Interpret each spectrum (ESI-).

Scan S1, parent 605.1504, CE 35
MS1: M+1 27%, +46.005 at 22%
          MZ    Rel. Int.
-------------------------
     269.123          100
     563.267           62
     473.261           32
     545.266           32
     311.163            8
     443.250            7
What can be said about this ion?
The ion is C28H29O15-. This scan alone may not settle the call. Much of the strong signal is not assigned to this ion. RT 74.2 min.

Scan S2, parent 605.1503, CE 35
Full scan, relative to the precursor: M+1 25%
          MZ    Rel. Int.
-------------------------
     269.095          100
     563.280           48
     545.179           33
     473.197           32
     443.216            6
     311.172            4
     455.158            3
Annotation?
The ion is C28H29O15-. This scan alone may not settle the call. Much of the strong signal is not assigned to this ion. RT 74.3 min.

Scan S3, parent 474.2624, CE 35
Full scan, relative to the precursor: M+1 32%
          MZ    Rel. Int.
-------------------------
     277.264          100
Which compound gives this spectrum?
Best ion formula, uncertain: C23H41NO7P-. This scan alone may not settle the call. RT 74.8 min.

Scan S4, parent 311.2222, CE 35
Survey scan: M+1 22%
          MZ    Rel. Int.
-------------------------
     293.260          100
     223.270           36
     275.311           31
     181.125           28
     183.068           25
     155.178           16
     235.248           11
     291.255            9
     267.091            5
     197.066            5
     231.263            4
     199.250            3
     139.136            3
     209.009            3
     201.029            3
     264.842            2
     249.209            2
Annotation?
Best ion formula, uncertain: C18H31O4-. Much of the strong signal is not assigned to this ion. RT 74.2 min.

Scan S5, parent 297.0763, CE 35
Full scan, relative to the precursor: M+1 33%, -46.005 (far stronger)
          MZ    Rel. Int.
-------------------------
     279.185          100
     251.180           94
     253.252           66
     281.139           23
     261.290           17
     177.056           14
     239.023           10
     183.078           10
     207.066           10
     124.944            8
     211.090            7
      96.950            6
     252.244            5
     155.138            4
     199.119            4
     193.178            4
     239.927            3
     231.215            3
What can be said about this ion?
Best ion formula, uncertain: C17H13O5-. This scan alone may not settle the call. Much of the strong signal is not assigned to this ion. RT 73.2 min.

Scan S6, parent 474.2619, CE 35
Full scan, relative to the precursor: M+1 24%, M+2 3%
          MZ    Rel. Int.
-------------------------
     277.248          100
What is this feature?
Best ion formula, uncertain: C23H41NO7P-. This scan alone may not settle the call. RT 74.8 min.

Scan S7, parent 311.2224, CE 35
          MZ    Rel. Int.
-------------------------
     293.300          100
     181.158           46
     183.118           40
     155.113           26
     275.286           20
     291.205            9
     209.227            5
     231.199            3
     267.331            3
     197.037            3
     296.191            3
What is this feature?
Best ion formula, uncertain: C18H31O4-. Much of the strong signal is not assigned to this ion. RT 73.3 min.

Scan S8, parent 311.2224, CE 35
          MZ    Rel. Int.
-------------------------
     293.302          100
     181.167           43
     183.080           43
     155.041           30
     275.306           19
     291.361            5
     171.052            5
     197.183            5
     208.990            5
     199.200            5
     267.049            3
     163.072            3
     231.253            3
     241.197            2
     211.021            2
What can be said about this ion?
Best ion formula, uncertain: C18H31O4-. Much of the strong signal is not assigned to this ion. RT 73.3 min.

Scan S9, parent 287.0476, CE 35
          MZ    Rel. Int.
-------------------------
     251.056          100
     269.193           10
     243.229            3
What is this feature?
Best ion formula, uncertain: C16H12ClO3-. This scan alone may not settle the call. Much of the strong signal is not assigned to this ion. RT 73.2 min.

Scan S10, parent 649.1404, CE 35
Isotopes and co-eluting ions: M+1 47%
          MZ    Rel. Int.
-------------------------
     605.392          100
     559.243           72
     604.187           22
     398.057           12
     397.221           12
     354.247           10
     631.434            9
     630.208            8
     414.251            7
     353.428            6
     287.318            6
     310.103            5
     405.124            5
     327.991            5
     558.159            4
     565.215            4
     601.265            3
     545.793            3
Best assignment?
Best ion formula, uncertain: C29H29O17-. Much of the strong signal is not assigned to this ion. RT 73.3 min.

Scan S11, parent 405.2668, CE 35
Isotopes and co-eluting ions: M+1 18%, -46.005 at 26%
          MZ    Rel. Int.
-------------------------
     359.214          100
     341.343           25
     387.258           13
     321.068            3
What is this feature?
Ranked ion formulas (unconfirmed): C24H38ClN2O- (44% of fragment height); C25H33N4O- (32% of fragment height). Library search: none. RT 73.8 min.

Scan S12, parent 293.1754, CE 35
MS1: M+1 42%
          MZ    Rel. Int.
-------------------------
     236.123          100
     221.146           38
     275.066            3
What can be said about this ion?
Best ion formula, uncertain: C17H25O4-. Much of the strong signal is not assigned to this ion. RT 73.4 min.

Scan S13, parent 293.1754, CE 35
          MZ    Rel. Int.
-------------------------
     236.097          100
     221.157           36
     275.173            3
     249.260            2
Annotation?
Best ion formula, uncertain: C17H25O4-. Much of the strong signal is not assigned to this ion. RT 73.3 min.

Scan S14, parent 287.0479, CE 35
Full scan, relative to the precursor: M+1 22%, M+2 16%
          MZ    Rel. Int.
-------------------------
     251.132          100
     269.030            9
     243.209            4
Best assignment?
Best ion formula, uncertain: C16H12ClO3-. This scan alone may not settle the call. Much of the strong signal is not assigned to this ion. RT 73.2 min.

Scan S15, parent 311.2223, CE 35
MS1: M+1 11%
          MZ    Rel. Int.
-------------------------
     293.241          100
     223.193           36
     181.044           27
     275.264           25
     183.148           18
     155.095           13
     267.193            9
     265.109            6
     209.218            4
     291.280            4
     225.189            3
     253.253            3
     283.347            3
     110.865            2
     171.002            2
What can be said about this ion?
Best ion formula, uncertain: C18H31O4-. Much of the strong signal is not assigned to this ion. RT 74.2 min.

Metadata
Listed for the study as a whole: Petroselinum crispum, blank sample
Instrument: LTQ-FT (Thermo Fisher Scientific)
Run details: treatment: cultivation shelf grown, 34S labeled; cultivar: Paramount; tissue: shoot; organism: Petroselinum crispum
Title: LC-MS analysis of parsley
Accession: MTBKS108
